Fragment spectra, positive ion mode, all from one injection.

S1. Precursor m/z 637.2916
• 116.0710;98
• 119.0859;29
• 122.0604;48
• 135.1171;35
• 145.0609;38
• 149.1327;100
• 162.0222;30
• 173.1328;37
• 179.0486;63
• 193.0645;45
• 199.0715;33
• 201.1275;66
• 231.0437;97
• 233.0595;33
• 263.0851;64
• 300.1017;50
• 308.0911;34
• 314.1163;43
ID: Low-mass fragments fit 173.1328 C13H17+, 145.0609 C5H9N2O3+, 122.0604 C7H8NO+, 119.0859 C9H11+, 116.0710 C5H10NO2+. No confident formula. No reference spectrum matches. tR 32.7 min.

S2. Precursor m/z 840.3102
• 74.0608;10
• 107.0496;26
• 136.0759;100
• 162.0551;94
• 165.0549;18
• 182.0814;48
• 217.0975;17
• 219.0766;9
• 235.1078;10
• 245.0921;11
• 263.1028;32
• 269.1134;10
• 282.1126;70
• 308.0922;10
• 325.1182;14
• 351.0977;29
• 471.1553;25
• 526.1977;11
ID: Low-mass fragments fit 107.0496 C7H7O+, 74.0608 C3H8NO+. No confident formula. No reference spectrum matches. tR 32.7 min.

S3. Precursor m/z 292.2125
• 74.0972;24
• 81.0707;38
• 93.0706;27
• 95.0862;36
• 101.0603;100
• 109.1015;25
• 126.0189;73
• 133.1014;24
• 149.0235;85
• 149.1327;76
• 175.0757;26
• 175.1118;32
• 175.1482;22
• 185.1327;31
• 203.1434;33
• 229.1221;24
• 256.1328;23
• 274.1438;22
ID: Low-mass fragments fit 101.0603 C5H9O2+, 81.0707 C6H9+, 74.0972 C4H12N+. No confident formula. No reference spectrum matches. tR 32.8 min.

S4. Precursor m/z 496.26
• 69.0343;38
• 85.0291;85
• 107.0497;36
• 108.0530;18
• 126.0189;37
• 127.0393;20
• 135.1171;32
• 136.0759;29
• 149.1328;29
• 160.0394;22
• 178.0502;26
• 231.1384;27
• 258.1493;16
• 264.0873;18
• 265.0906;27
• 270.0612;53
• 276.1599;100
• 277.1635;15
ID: Low-mass fragments fit 126.0189 C5H4NO3+, 107.0497 C7H7O+, 85.0291 C4H5O2+, 69.0343 C4H5O+. No confident formula. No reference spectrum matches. tR 32.8 min.

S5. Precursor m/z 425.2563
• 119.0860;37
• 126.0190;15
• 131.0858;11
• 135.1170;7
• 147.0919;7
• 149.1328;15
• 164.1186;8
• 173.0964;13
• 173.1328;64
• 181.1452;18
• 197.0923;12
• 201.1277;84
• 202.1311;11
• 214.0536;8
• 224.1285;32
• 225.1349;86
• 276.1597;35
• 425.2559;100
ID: Low-mass fragments fit 173.1328 C13H17+, 164.1186 C9H14N3+, 147.0919 C9H11N2+, 131.0858 C10H11+, 126.0190 C5H4NO3+, 119.0860 C9H11+. No confident formula. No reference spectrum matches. tR 32.8 min.

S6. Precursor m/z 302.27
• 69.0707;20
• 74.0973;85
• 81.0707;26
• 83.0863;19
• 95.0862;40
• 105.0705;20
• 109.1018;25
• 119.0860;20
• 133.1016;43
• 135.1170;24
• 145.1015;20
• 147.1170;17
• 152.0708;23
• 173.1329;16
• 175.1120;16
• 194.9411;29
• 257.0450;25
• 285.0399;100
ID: Low-mass fragments fit 95.0862 C7H11+, 83.0863 C6H11+, 81.0707 C6H9+, 74.0973 C4H12N+, 69.0707 C5H9+. No confident formula. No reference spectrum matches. tR 32.8 min.

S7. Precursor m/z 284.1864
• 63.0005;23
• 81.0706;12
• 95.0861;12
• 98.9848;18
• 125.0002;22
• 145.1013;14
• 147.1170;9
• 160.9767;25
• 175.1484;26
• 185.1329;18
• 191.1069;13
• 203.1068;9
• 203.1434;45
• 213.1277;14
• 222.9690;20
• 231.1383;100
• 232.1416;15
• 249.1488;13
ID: Low-mass fragments fit 147.1170 C11H15+, 95.0861 C7H11+, 81.0706 C6H9+. No confident formula. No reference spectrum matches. tR 32.8 min.

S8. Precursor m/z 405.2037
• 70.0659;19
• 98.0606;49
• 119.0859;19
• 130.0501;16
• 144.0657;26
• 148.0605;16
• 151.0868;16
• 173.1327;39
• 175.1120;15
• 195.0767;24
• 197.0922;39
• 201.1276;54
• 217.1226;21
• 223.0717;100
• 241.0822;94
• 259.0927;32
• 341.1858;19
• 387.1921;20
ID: Low-mass fragments fit 173.1327 C13H17+, 144.0657 C6H10NO3+, 130.0501 C5H8NO3+, 119.0859 C9H11+, 98.0606 C5H8NO+, 70.0659 C4H8N+. No confident formula. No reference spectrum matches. tR 32.8 min.

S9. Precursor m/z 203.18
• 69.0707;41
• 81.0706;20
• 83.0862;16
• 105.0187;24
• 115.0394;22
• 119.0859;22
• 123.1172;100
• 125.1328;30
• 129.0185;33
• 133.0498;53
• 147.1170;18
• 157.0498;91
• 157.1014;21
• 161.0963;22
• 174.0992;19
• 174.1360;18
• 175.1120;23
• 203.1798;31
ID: Low-mass fragments fit 147.1170 C11H15+, 125.1328 C9H17+, 123.1172 C9H15+, 119.0859 C9H11+, 83.0862 C6H11+, 81.0706 C6H9+, 69.0707 C5H9+. No confident formula. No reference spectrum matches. tR 32.9 min.

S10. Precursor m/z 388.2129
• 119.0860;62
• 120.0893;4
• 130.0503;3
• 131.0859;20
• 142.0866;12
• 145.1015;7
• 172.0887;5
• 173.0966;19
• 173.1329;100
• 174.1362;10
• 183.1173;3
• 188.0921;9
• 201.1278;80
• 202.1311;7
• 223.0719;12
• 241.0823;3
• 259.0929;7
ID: Low-mass fragments fit 173.1329 C13H17+, 145.1015 C11H13+, 131.0859 C10H11+, 119.0860 C9H11+. No confident formula. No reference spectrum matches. tR 32.9 min.

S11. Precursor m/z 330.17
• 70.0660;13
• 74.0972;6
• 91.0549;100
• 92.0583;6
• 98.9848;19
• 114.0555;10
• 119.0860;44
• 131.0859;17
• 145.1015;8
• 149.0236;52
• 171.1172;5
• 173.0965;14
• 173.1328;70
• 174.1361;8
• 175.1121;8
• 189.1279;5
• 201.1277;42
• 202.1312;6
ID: Low-mass fragments fit 173.1328 C13H17+, 171.1172 C13H15+, 145.1015 C11H13+, 131.0859 C10H11+, 119.0860 C9H11+, 114.0555 C5H8NO2+, 91.0549 C7H7+, 74.0972 C4H12N+, 70.0660 C4H8N+. No confident formula. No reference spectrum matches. tR 32.9 min.

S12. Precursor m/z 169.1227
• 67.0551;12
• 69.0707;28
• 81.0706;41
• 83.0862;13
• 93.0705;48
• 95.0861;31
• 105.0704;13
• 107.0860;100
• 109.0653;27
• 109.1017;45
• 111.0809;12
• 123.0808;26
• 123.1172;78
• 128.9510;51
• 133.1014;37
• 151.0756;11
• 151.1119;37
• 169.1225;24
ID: Low-mass fragments fit 123.1172 C9H15+, 123.0808 C8H11O+, 111.0809 C7H11O+, 109.1017 C8H13+, 109.0653 C7H9O+, 107.0860 C8H11+, 95.0861 C7H11+, 93.0705 C7H9+, 83.0862 C6H11+, 81.0706 C6H9+, 69.0707 C5H9+, 67.0551 C5H7+. No confident formula. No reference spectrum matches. tR 32.9 min.

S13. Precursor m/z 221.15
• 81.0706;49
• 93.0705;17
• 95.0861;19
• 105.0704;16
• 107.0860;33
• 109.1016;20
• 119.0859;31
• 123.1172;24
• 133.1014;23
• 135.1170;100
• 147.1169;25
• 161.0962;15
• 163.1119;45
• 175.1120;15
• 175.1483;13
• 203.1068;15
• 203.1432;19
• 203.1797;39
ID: Low-mass fragments fit 123.1172 C9H15+, 109.1016 C8H13+, 95.0861 C7H11+, 81.0706 C6H9+. No confident formula. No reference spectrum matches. tR 32.9 min.

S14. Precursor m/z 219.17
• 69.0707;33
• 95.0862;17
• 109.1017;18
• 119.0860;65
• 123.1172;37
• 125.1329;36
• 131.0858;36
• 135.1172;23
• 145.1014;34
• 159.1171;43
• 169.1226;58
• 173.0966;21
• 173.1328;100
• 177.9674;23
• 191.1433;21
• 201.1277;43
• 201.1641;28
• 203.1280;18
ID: Low-mass fragments fit 69.0707 C5H9+. No confident formula. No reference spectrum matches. tR 33.0 min.

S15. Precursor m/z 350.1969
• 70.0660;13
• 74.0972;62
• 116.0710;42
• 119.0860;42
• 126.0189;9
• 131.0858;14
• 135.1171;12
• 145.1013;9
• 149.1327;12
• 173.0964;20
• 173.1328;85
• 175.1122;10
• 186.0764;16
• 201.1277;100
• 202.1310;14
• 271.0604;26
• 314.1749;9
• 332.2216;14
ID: Low-mass fragments fit 173.1328 C13H17+, 145.1013 C11H13+, 131.0858 C10H11+, 126.0189 C5H4NO3+, 119.0860 C9H11+, 116.0710 C5H10NO2+, 74.0972 C4H12N+, 70.0660 C4H8N+. No confident formula. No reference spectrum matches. tR 33.0 min.

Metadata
Source: Aspergillus aculeatus
Mass spectrometer: Q Exactive
Study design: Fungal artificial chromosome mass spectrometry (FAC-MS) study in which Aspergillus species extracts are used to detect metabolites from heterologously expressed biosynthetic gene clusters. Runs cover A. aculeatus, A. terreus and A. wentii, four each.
Project: FAC-MS A terreus
